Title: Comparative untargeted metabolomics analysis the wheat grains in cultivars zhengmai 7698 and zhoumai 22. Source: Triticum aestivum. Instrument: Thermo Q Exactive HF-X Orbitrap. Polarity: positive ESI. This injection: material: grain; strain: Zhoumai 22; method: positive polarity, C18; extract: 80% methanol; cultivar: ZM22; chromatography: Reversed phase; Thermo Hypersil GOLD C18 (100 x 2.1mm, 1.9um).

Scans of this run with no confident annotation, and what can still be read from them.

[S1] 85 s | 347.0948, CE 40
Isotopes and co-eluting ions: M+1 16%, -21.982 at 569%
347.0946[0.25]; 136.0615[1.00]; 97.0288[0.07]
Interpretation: Ion formula C12H20NaO10+; adduct and structure open. Another ion of the same compound would help confirm this. Some main peaks are unassigned, so the spectrum may be mixed.

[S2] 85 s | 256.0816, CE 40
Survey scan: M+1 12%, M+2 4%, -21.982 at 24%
155.0815[0.14]; 133.0497[0.06] = C5H9O4+; 124.0393[1.00] = C6H6NO2+; 114.0553[0.05] = C5H8NO2+; 97.0288[0.07] = C5H5O2+
Interpretation: [M+H]+ of C11H13NO6; best candidate, uncertain: ribosylnicotinic acid, O=C([O-])c1ccc[n+](C2OC(CO)C(O)C2O)c1.
Possible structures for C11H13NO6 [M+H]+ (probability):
ribosylnicotinic acid, O=C([O-])c1ccc[n+](C2OC(CO)C(O)C2O)c1, p=0.69
O=C([O-])c1ccc[n+](C2OCC(O)C(O)C2O)c1, p=0.06
none of these, p=0.25

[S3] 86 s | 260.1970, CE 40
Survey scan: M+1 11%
260.1970[0.13] = C12H26N3O3+ (precursor); 144.1019[0.24] = C7H14NO2+; 143.1178[0.78] = C7H15N2O+; 118.0863[1.00] = C5H12NO2+; 104.1073[0.09] = C5H14NO+; 98.9845[0.26]; 97.0288[0.05] = C5H5O2+; 85.0290[0.09] = C4H5O2+; 84.0814[0.09] = C5H10N+
Interpretation: Best ion formula, uncertain: C12H26N3O3+.

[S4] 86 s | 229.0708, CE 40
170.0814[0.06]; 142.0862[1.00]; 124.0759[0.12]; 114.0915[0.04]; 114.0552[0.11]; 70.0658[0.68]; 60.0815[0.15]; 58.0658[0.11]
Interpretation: Fragments with one fitting formula: 124.0759 C7H10NO+, 70.0658 C4H8N+, 58.0658 C3H8N+. Often a marker: 70.0658 (proline immonium); isomers are possible. The spectrum may be mixed.

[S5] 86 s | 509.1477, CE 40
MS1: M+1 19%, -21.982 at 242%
509.1476[1.00] = C18H30NaO15+ (precursor); 347.0947[0.56] = C12H20NaO10+; 185.0423[0.05] = C6H10NaO5+; 136.0618[0.02]
Interpretation: C18H30NaO15+; most likely C18H30O15 as [M+Na]+. No structure assigned. Class: Organooxygen compounds.

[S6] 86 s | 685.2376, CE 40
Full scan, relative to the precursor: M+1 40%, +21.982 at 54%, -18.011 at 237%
353.0907[0.19]; 325.1144[0.12] = C12H21O10+; 300.9770[0.23]; 213.8313[0.28]; 213.8052[1.00]; 191.0403[0.08]; 163.0599[0.37] = C6H11O5+; 145.0496[0.29] = C6H9O4+; 141.8659[0.07]; 127.0389[0.26] = C6H7O3+; 97.0287[0.15] = C5H5O2+; 91.0390[0.14] = C3H7O3+; 85.0288[0.38] = C4H5O2+; 61.0289[0.07] = C2H5O2+
Interpretation: Best ion formula, uncertain: C24H45O22+. This scan alone may not settle the call.

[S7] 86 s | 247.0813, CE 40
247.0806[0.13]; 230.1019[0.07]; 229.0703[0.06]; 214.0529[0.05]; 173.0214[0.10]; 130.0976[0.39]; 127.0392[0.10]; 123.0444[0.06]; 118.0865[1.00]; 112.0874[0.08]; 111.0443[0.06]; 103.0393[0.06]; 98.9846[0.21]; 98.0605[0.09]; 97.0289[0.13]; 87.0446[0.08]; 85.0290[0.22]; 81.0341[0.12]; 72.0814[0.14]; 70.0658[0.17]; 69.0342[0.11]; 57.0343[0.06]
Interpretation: Fragments with one fitting formula: 127.0392 C6H7O3+, 123.0444 C7H7O2+, 112.0874 C5H10N3+, 111.0443 C6H7O2+, 103.0393 C4H7O3+, 98.0605 C5H8NO+, 97.0289 C5H5O2+, 87.0446 C4H7O2+, 85.0290 C4H5O2+, 81.0341 C5H5O+, 72.0814 C4H10N+, 70.0658 C4H8N+, 69.0342 C4H5O+, 57.0343 C3H5O+. Often a marker: 70.0658 (proline immonium); isomers are possible. The spectrum may be mixed.

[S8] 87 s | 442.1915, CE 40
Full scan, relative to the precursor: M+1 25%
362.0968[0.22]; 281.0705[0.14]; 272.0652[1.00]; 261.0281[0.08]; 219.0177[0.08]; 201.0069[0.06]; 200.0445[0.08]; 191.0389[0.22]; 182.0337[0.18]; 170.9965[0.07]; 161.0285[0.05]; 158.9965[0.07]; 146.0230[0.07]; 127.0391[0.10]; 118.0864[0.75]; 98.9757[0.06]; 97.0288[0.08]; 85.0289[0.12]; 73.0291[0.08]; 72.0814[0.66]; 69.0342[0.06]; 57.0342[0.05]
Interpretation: C17H32NO12+; most likely C17H31NO12 as [M+H]+. No structure assigned.

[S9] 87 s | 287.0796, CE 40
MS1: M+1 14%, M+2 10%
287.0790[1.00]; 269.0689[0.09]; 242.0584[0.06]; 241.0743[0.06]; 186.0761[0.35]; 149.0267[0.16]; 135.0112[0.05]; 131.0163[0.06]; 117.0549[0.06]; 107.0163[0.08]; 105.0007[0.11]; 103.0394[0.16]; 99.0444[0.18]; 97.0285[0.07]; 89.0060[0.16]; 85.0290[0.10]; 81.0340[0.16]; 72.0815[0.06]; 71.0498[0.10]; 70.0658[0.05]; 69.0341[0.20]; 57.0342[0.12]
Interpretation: Mass differences fit H2O to 269.0689, CH3NO to 242.0584, CH2O2 to 241.0743, C6H12O6 to 107.0163. Fragments with one fitting formula: 117.0549 C5H9O3+, 103.0394 C4H7O3+, 99.0444 C5H7O2+, 97.0285 C5H5O2+, 85.0290 C4H5O2+, 81.0340 C5H5O+, 72.0815 C4H10N+, 71.0498 C4H7O+, 70.0658 C4H8N+, 69.0341 C4H5O+, 57.0342 C3H5O+.

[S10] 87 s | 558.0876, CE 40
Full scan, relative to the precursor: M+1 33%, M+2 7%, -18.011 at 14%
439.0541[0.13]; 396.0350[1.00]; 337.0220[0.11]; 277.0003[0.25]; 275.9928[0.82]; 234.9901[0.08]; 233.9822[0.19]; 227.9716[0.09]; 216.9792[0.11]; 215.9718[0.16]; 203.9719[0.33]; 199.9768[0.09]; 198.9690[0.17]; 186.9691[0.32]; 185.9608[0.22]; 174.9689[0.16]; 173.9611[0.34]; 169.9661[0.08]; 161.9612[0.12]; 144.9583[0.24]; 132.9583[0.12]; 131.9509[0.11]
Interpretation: Likely inorganic or metal-containing ion.

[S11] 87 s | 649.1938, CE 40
649.1951[1.00] = C25H38NaO18+ (precursor); 509.1490[0.05] = C18H30NaO15+; 493.1526[0.03] = C18H30NaO14+; 487.1451[0.03]; 421.1312[0.03] = C15H26NaO12+; 407.1163[0.02] = C14H24NaO12+; 365.1054[0.08] = C12H22NaO11+; 363.0897[0.04] = C12H20NaO11+; 347.0954[0.08] = C12H20NaO10+; 329.0832[0.02] = C21H13O4+; 319.1001[0.02] = C11H20NaO9+; 300.9677[0.05] = C6H5O14+; 220.8368[0.02]; 201.0381[0.03] = C6H10NaO6+; 185.0423[0.03] = C6H10NaO5+; 163.0605[0.07] = C6H11O5+; 145.0496[0.04] = C6H9O4+; 127.0389[0.03] = C6H7O3+; 97.0285[0.03] = C5H5O2+; 91.0396[0.03] = C3H7O3+; 85.0288[0.07] = C4H5O2+; 61.0291[0.02] = C2H5O2+
Interpretation: Tentatively COc1cc(OC2OC(COC3OC(COC4OC(CO)C(O)C(O)C4O)C(O)C(O)C3O)C(O)C(O)C2O)ccc1O or a related isomer (C25H38O18, [M+Na]+). The spectrum may be mixed.

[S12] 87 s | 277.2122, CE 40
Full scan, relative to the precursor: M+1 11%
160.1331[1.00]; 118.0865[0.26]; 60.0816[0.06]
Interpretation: Ranked ion formulas (unconfirmed): C13H29N2O4+ (71% of fragment height). If C13H29N2O4+: peaks explained: 160.1331 C8H18NO2+, 118.0865 C5H12NO2+, 60.0816 C3H10N+.

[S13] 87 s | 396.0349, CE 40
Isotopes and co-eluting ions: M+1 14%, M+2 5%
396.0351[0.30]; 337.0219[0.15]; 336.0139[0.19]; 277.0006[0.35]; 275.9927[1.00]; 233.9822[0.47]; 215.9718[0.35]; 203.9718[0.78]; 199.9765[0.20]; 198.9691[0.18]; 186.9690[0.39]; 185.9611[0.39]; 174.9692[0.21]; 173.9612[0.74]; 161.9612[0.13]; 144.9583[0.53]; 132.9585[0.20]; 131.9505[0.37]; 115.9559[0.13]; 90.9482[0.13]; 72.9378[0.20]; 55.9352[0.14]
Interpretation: Likely inorganic or metal-containing ion.

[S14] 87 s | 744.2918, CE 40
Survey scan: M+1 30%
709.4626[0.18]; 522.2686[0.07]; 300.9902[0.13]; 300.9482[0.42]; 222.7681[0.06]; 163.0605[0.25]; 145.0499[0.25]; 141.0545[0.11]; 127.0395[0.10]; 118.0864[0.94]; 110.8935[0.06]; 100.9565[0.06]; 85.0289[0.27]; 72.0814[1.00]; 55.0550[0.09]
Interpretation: Fragments with one fitting formula: 127.0395 C6H7O3+, 118.0864 C5H12NO2+, 85.0289 C4H5O2+, 72.0814 C4H10N+, 55.0550 C4H7+.

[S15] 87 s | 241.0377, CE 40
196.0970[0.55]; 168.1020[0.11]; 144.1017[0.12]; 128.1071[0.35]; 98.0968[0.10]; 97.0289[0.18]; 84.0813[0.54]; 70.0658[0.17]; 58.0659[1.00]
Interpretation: Fragments with one fitting formula: 97.0289 C5H5O2+, 70.0658 C4H8N+. Often a marker: 70.0658 (proline immonium); isomers are possible. The spectrum may be mixed.
